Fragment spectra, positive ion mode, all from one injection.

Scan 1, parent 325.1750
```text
mz[83.0857] = 122 [C6H11+]
mz[126.0913] = 1000 [C7H12NO+]
mz[127.0955] = 50
mz[133.0638] = 48 [C9H9O+]
mz[136.0755] = 266 [C8H10NO+]
mz[137.0603] = 72
mz[157.0676] = 29
mz[164.0695] = 89 [C9H10NO2+]
mz[165.0538] = 102 [C9H9O3+]
mz[177.0541] = 42 [C10H9O3+]
mz[182.0821] = 206
mz[183.0679] = 77
mz[194.0950] = 30
mz[200.0929] = 87
mz[244.0811] = 36
mz[277.0401] = 37
mz[290.1419] = 30
mz[297.1512] = 30
mz[308.1515] = 133
mz[323.0949] = 35
mz[323.1958] = 56
mz[325.1717] = 380 [C16H25N2O5+ precursor]
```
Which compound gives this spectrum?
Ion formula probably C16H25N2O5+. Elutes at 2.4 min.

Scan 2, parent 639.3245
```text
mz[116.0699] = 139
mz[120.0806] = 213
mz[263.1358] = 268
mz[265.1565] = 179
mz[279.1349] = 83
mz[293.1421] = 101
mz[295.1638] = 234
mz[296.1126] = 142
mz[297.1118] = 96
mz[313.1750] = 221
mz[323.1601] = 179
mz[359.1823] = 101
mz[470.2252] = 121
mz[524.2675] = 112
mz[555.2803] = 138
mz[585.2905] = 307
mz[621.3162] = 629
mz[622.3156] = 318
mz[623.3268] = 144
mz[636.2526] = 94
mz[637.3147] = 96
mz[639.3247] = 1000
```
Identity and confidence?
Mass differences fit 3 H2O to 585.2905. Fragments with one fitting formula: 120.0806 C8H10N+, 116.0699 C5H10NO2+. Often a marker: 120.0806 (phenylalanine immonium); isomers are possible. Elutes at 2.5 min.

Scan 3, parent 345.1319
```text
mz[95.0845] = 301 [C7H11+]
mz[116.0674] = 116
mz[123.0437] = 425 [C7H7O2+]
mz[137.0586] = 1000 [C8H9O2+]
mz[142.0869] = 162
mz[144.1020] = 116
mz[149.0598] = 361 [C9H9O2+]
mz[175.0759] = 289
mz[191.0651] = 171
mz[205.0837] = 113 [C12H13O3+]
mz[209.0802] = 205 [C11H13O4+]
mz[219.0613] = 214
mz[235.0962] = 136 [C13H15O4+]
mz[236.0922] = 133
mz[239.1283] = 353
mz[240.1304] = 113
mz[285.1288] = 118
mz[312.6625] = 107
mz[327.0988] = 171
mz[327.1195] = 272 [C19H19O5+ loss of H2O]
mz[343.2076] = 263
mz[345.1277] = 223 [C19H21O6+ precursor]
```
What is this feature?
C19H21O6+; most likely C19H20O6 as [M+H]+. No structure assigned. Elutes at 2.6 min.
Ranked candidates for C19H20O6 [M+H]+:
- COc1cc(CC2COc3c(ccc(OC)c3OC)C2=O)ccc1O: 0.14
- COc1cc(CC2COc3c(C)c(O)c(C)c(O)c3C2=O)ccc1O: 0.13
- COc1cc(CC2COc3c(C)c(OC)cc(O)c3C2=O)ccc1O: 0.07
- other: 0.66

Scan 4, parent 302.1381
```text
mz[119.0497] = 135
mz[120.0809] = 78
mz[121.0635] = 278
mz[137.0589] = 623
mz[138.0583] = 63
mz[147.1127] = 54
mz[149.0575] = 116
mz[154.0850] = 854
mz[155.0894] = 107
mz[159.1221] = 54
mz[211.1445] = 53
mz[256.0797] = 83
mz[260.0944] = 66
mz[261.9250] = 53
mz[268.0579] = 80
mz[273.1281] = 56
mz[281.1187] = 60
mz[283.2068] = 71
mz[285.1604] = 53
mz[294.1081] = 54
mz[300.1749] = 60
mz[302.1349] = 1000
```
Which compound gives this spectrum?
Fragments with one fitting formula: 120.0809 C8H10N+. Elutes at 2.6 min.

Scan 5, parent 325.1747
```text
mz[84.0791] = 34
mz[86.0935] = 50
mz[95.0855] = 34
mz[109.1018] = 49
mz[126.0885] = 91
mz[136.0752] = 334 [C8H10NO+]
mz[140.0805] = 33
mz[143.0815] = 34
mz[164.0702] = 885 [C9H10NO2+]
mz[165.0703] = 48
mz[182.0805] = 1000 [C9H12NO3+]
mz[183.0312] = 34
mz[183.0832] = 60
mz[183.1070] = 32
mz[183.1422] = 35
mz[211.0922] = 34
mz[296.1069] = 34
mz[306.1576] = 47
mz[308.1306] = 41
mz[308.2053] = 40
mz[323.1115] = 68
mz[323.1745] = 43
```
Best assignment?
C16H25N2O5+; most likely C16H24N2O5 as [M+H]+. No structure assigned. This scan alone may not settle the call. Elutes at 2.6 min.

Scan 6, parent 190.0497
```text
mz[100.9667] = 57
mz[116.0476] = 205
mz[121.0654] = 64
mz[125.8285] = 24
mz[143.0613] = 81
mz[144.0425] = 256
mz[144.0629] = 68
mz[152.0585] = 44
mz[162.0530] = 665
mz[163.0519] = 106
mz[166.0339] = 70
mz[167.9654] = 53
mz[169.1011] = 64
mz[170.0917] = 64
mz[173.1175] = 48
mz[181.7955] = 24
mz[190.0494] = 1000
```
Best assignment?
Composition C10H8NO3+; not identified further. This scan alone may not settle the call. Elutes at 2.6 min.

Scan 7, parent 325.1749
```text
mz[84.0841] = 29
mz[130.0650] = 34
mz[136.0771] = 113
mz[162.0563] = 31
mz[164.0690] = 537 [C9H10NO2+]
mz[165.0714] = 39
mz[175.0796] = 46
mz[182.0812] = 1000 [C9H12NO3+]
mz[183.0863] = 100
mz[257.2092] = 30
mz[267.1735] = 30
mz[287.2114] = 31
mz[301.1462] = 46
mz[303.1186] = 31
mz[305.0797] = 33
mz[305.1751] = 34
mz[306.1447] = 35
mz[308.1424] = 31
mz[309.1980] = 46
mz[315.6638] = 53
mz[323.1594] = 57
mz[323.2236] = 32
```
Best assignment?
C16H25N2O5+; most likely C16H24N2O5 as [M+H]+. No structure assigned. This scan alone may not settle the call. Elutes at 2.6 min.

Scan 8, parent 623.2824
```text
mz[136.0742] = 955 [C8H10NO+]
mz[146.0579] = 649 [C7H6N4+•]
mz[159.0904] = 309 [C10H11N2+]
mz[188.0706] = 997 [C11H10NO2+]
mz[189.0763] = 174
mz[205.0958] = 511 [C11H13N2O2+]
mz[243.9379] = 188
mz[273.1243] = 1000 [C18H15N3+•]
mz[301.1166] = 258
mz[306.1440] = 413 [C15H20N3O4+]
mz[402.1702] = 177
mz[419.1930] = 464
mz[420.1927] = 169
mz[455.9825] = 185
mz[588.2418] = 354 [C31H34N5O7+ loss of H2O + NH3]
mz[606.2587] = 534
mz[607.2595] = 216
mz[620.2291] = 191
mz[620.2517] = 180
mz[620.3338] = 197
mz[621.2998] = 230
mz[623.2902] = 438
```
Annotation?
Ion formula probably C31H39N6O8+. This scan alone may not settle the call. Elutes at 2.7 min.

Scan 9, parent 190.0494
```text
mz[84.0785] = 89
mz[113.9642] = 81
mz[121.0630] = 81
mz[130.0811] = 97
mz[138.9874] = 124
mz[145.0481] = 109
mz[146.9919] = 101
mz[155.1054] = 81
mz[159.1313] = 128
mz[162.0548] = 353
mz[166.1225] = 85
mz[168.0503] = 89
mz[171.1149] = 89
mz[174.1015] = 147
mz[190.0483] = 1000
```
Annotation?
C10H8NO3+; most likely C10H7NO3 as [M+H]+. No structure assigned. Elutes at 2.7 min.

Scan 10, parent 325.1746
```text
mz[84.0788] = 39
mz[126.0885] = 66
mz[128.0399] = 47
mz[135.0467] = 31
mz[136.0749] = 124 [C8H10NO+]
mz[159.1288] = 30
mz[160.1705] = 32
mz[164.0695] = 487 [C9H10NO2+]
mz[175.0739] = 30
mz[182.0800] = 1000 [C9H12NO3+]
mz[183.0842] = 132
mz[188.2136] = 30
mz[191.0718] = 37
mz[195.1175] = 34
mz[217.0913] = 47
mz[281.0895] = 30
mz[291.1220] = 31
mz[293.1136] = 34
mz[295.0924] = 31
mz[305.2084] = 43
mz[323.1230] = 77
mz[323.2177] = 71
```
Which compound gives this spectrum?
C16H25N2O5+; most likely C16H24N2O5 as [M+H]+. No structure assigned. Elutes at 2.7 min.

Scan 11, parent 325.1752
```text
mz[83.0849] = 67 [C6H11+]
mz[85.0660] = 89
mz[126.0903] = 81 [C7H12NO+]
mz[136.0758] = 328 [C8H10NO+]
mz[137.0793] = 71
mz[149.0979] = 45
mz[163.0491] = 60 [C8H7N2O2+]
mz[163.8010] = 48
mz[164.0690] = 1000 [C9H10NO2+]
mz[182.0801] = 920 [C9H12NO3+]
mz[187.1496] = 71
mz[199.1282] = 45
mz[213.1501] = 68
mz[251.1851] = 46
mz[263.1561] = 48
mz[280.1639] = 113
mz[287.2020] = 48
mz[306.1896] = 76
mz[306.2137] = 53
mz[309.2030] = 75
mz[323.1790] = 124
mz[323.2178] = 109
```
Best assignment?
C16H25N2O5+; most likely C16H24N2O5 as [M+H]+. No structure assigned. Elutes at 2.7 min.
Ranked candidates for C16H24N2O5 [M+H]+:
- CCOC(=O)C=CC(CC1CCNC1=O)NC(=O)CCC(C)=O: 0.06
- O=C(NCCCCCCO)On1c(O)c2c(c1O)C1CCC2C1: 0.06
- other: 0.88

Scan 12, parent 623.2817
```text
mz[136.0752] = 551 [C8H10NO+]
mz[137.0581] = 138
mz[146.0571] = 627
mz[147.0617] = 138
mz[159.0899] = 399 [C10H11N2+]
mz[188.0698] = 919 [C11H10NO2+]
mz[189.0731] = 239
mz[205.0971] = 578 [C11H13N2O2+]
mz[245.1274] = 181 [C14H17N2O2+]
mz[273.1223] = 1000 [C15H17N2O3+]
mz[274.1237] = 214
mz[301.1198] = 261
mz[306.1468] = 355 [C20H20NO2+]
mz[318.1415] = 196
mz[419.1881] = 310
mz[444.1835] = 143 [C21H26N5O6+]
mz[461.1982] = 170 [C22H29N4O7+]
mz[588.2422] = 187 [C31H34N5O7+ loss of H2O + NH3]
mz[605.2700] = 194 [C31H37N6O7+ loss of H2O]
mz[606.2531] = 455 [C31H36N5O8+ loss of NH3]
mz[620.2202] = 143
mz[623.2805] = 279 [C31H39N6O8+ precursor]
```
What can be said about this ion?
Ion formula probably C31H39N6O8+. This scan alone may not settle the call. Elutes at 2.7 min.

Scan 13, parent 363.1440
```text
mz[121.0628] = 214
mz[121.1003] = 79 [C9H13+]
mz[123.0422] = 118
mz[137.0602] = 314
mz[149.0597] = 1000 [C9H9O2+]
mz[150.0594] = 87
mz[157.1016] = 77
mz[163.0649] = 85
mz[167.0702] = 537 [C9H11O3+]
mz[168.0794] = 73
mz[179.0714] = 72
mz[185.0677] = 62
mz[233.1192] = 73
mz[235.0875] = 58
mz[243.1482] = 91
mz[271.0800] = 70 [C12H15O7+ loss of C7H8]
mz[291.1351] = 68
mz[312.8777] = 79
mz[328.2242] = 60
mz[345.1993] = 73
mz[361.1073] = 87
mz[361.1457] = 123
```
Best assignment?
Composition C19H23O7+; not identified further. This scan alone may not settle the call. Elutes at 2.7 min.

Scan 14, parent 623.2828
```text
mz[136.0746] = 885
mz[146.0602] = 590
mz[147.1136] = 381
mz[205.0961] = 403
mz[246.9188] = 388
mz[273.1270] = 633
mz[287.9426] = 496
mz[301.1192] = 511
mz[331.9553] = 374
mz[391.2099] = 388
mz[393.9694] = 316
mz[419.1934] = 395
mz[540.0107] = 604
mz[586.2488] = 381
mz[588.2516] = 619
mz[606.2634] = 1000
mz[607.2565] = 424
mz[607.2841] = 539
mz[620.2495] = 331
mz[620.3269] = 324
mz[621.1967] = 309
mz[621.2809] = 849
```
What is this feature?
Ion formula probably C31H39N6O8+. This scan alone may not settle the call. Elutes at 2.7 min.

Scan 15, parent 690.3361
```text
mz[116.0677] = 67
mz[184.0808] = 43 [C5H14NO6+]
mz[212.0756] = 67 [C6H14NO7+]
mz[213.1215] = 1000 [C10H17N2O3+]
mz[214.1268] = 49
mz[248.0941] = 133 [C16H12N2O+•]
mz[266.1061] = 78
mz[301.1183] = 100 [C16H17N2O4+]
mz[311.1069] = 123
mz[319.1701] = 58
mz[326.2114] = 67 [C21H28NO2+]
mz[329.1127] = 108 [C17H17N2O5+]
mz[330.1130] = 40
mz[424.1840] = 65 [C23H26N3O5+]
mz[442.1938] = 87 [C23H28N3O6+]
mz[636.3051] = 114 [C38H42N3O6+ loss of 3 H2O]
mz[654.3194] = 52
mz[672.3247] = 190 [C38H46N3O8+ loss of H2O]
mz[687.2488] = 44
mz[687.3223] = 48
mz[688.3495] = 44
mz[690.3365] = 532 [C38H48N3O9+ precursor]
```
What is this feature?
Ion formula probably C38H48N3O9+. Elutes at 2.7 min.
Ranked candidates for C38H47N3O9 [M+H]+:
- O=C(NCCO)C1CCCN1C(=O)C12CC3OC(=O)C1N(Cc1ccc(C=CC4CCC5OC5C4)cc1)OC2C1OC(C2CC2)(C2CC2)OC31: 0.14
- O=C(NCCO)C1CCCN1C(=O)C12CC3OC(=O)C1N(Cc1cccc(C=CC4CCC5OC5C4)c1)OC2C1OC(C2CC2)(C2CC2)OC31: 0.08
- other: 0.78

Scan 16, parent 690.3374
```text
mz[182.0629] = 159
mz[185.0856] = 82
mz[212.0705] = 73 [C13H10NO2+]
mz[213.0768] = 130 [C13H11NO2+•]
mz[213.1217] = 1000 [C10H17N2O3+]
mz[214.1227] = 250
mz[229.1161] = 73 [C10H17N2O4+]
mz[230.0818] = 95
mz[248.0950] = 234
mz[283.1064] = 127 [C16H15N2O3+]
mz[301.1252] = 214
mz[329.1147] = 185 [C22H17O3+]
mz[347.1292] = 109
mz[371.0866] = 83 [C18H15N2O7+]
mz[424.1879] = 160 [C28H26NO3+]
mz[667.2516] = 73
mz[672.3227] = 95 [C38H46N3O8+ loss of H2O]
mz[673.3311] = 75
mz[687.2503] = 114
mz[687.3540] = 112
mz[688.1748] = 85
mz[690.3319] = 689 [C38H48N3O9+ precursor]
```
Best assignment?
Ion formula probably C38H48N3O9+. Elutes at 2.8 min.
Ranked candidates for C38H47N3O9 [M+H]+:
- O=C(NCCO)C1CCCN1C(=O)C12CC3OC(=O)C1N(Cc1ccc(C=CC4CCC5OC5C4)cc1)OC2C1OC(C2CC2)(C2CC2)OC31: 0.15
- O=C(NCCO)C1CCCN1C(=O)C12CC3OC(=O)C1N(Cc1cccc(C=CC4CCC5OC5C4)c1)OC2C1OC(C2CC2)(C2CC2)OC31: 0.04
- O=C(NCCO)C1CCCN1C(=O)C12CC3OC(=O)C1N(Cc1ccccc1C=CC1CCC4OC4C1)OC2C1OC(C2CC2)(C2CC2)OC31: 0.04
- other: 0.77

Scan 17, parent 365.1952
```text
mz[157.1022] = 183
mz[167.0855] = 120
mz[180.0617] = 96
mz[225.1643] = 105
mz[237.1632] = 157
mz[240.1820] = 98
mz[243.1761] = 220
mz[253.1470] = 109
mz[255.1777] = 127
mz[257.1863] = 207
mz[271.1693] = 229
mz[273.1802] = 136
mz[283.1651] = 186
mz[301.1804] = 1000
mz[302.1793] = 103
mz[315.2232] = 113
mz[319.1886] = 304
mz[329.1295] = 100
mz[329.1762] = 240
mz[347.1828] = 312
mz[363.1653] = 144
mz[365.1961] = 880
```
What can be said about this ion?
Composition C20H29O6+; not identified further. Elutes at 2.8 min.

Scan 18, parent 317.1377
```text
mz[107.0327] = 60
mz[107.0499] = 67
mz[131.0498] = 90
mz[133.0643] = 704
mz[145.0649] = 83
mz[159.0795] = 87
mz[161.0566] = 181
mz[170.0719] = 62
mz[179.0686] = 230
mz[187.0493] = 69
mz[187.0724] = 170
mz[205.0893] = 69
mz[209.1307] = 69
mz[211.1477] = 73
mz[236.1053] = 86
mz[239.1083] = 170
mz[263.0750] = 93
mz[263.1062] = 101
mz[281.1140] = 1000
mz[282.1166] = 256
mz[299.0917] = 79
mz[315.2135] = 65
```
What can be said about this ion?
Ion formula probably C18H21O5+. This scan alone may not settle the call. Elutes at 2.8 min.

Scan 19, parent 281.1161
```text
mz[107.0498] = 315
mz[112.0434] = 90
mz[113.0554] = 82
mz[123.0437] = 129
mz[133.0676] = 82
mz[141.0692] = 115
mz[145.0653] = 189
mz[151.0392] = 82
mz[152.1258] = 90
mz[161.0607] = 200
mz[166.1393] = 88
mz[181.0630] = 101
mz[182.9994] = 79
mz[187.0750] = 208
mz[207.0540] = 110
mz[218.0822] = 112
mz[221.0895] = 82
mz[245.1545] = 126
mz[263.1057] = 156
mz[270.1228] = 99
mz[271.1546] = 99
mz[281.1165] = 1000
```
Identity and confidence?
Ion formula probably C18H17O3+. Elutes at 2.8 min.

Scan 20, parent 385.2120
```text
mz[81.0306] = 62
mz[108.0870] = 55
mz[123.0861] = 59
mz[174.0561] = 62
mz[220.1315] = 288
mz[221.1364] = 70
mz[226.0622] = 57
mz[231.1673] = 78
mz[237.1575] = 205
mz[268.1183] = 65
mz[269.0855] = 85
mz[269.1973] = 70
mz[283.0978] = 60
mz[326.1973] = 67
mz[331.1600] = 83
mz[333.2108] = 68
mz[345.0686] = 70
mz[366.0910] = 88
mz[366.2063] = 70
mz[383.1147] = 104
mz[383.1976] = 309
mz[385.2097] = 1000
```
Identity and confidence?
Composition C22H29N2O4+; not identified further. This scan alone may not settle the call. Elutes at 2.8 min.

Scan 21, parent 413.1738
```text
mz[102.0590] = 98
mz[116.0710] = 228 [C5H10NO2+]
mz[132.0560] = 100 [C9H8O+•]
mz[149.0753] = 294
mz[161.0638] = 103
mz[184.0940] = 201
mz[206.0792] = 409 [C11H12NO3+]
mz[223.1119] = 132 [C16H15O+]
mz[283.1083] = 1000 [C13H19N2O3S+]
mz[366.1734] = 103
mz[371.0587] = 113
mz[375.2605] = 123
mz[376.0510] = 100
mz[387.0643] = 132
mz[391.1140] = 105
mz[393.1956] = 113
mz[395.1608] = 520 [C19H27N2O5S+ loss of H2O]
mz[397.1812] = 98
mz[411.1671] = 169
mz[411.1974] = 105
mz[411.2383] = 373
mz[411.2757] = 179
```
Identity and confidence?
C19H29N2O6S+; most likely C19H28N2O6S as [M+H]+. No structure assigned. This scan alone may not settle the call. Elutes at 2.8 min.
Ranked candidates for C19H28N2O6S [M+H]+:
- CC(C)(CO)C(O)C(=O)NCCC(=O)NCCSC(=O)Cc1ccc(O)cc1 (in silico): 0.17
- other: 0.83

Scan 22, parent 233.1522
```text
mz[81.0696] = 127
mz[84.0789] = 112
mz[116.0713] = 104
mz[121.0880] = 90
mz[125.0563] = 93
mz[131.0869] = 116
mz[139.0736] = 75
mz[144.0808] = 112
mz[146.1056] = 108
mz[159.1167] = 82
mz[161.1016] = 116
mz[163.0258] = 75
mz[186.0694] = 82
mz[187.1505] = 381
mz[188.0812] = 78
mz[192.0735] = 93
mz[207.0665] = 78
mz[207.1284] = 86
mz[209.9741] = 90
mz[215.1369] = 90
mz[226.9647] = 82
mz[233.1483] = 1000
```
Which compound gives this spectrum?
Fragments with one fitting formula: 159.1167 C12H15+, 81.0696 C6H9+. Elutes at 2.8 min.

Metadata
Organism or sample type: Mus musculus
Instrument: maXis
Material: feces
Treatment: Streptococcus with saline
Dataset: CalTech murine model autism study
